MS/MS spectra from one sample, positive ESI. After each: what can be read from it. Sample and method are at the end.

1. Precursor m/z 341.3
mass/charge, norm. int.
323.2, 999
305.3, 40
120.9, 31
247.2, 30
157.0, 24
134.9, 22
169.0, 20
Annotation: Best ion formula, uncertain: C23H33O2+. This spectrum alone may not be enough to confirm it. tR 88.9 min. CE 35.

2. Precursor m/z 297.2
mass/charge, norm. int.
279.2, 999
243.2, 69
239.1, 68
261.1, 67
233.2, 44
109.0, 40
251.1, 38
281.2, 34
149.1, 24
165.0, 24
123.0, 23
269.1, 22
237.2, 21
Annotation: Best ion formula, uncertain: C18H33O3+. This spectrum alone may not be enough to confirm it. tR 88.6 min. CE 35.

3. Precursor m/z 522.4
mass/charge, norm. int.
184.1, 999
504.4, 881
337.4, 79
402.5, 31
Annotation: Best ion formula, uncertain: C26H53NO7P+. This spectrum alone may not be enough to confirm it. (p = 0.56). tR 88.9 min. CE 35.

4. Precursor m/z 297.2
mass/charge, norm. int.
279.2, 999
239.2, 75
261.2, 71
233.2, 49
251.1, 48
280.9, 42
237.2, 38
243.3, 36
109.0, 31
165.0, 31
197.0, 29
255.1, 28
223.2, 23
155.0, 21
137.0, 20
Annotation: Best ion formula, uncertain: C18H33O3+. This spectrum alone may not be enough to confirm it. tR 88.5 min. CE 35.

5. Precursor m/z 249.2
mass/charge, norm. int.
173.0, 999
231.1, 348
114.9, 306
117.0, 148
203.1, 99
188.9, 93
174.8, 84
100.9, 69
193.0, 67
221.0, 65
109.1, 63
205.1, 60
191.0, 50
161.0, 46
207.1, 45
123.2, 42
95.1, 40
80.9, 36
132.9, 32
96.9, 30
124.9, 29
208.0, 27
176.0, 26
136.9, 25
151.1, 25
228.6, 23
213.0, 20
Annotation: Best ion formula, uncertain: C13H29O4+. This spectrum alone may not be enough to confirm it. tR 88.7 min. CE 35.

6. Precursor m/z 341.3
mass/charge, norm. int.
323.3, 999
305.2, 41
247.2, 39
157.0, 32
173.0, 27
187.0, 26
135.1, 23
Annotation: Best ion formula, uncertain: C23H33O2+. This spectrum alone may not be enough to confirm it. tR 88.8 min. CE 35.

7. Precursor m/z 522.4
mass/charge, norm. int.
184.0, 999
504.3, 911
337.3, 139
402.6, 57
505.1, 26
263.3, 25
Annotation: Best ion formula, uncertain: C26H53NO7P+. This spectrum alone may not be enough to confirm it. tR 88.5 min. CE 35.

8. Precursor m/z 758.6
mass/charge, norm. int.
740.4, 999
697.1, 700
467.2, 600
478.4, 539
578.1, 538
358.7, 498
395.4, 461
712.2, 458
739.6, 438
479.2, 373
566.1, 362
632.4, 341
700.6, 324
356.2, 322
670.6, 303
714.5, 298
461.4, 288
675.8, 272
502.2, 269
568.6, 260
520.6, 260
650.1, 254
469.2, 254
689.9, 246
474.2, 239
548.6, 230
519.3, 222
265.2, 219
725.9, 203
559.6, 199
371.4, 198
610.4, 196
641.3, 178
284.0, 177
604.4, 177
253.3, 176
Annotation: Best ion formula, uncertain: C42H81NO8P+. This spectrum alone may not be enough to confirm it. tR 88.9 min. CE 35.

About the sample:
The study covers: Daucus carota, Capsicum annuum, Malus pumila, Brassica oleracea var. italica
Instrument: LTQ-FT (Thermo Fisher Scientific)
Sample metadata: organism: Citrus unshiu; tissue: peeled fruit; isolate: KDRI2022_SE62_KP010
Study: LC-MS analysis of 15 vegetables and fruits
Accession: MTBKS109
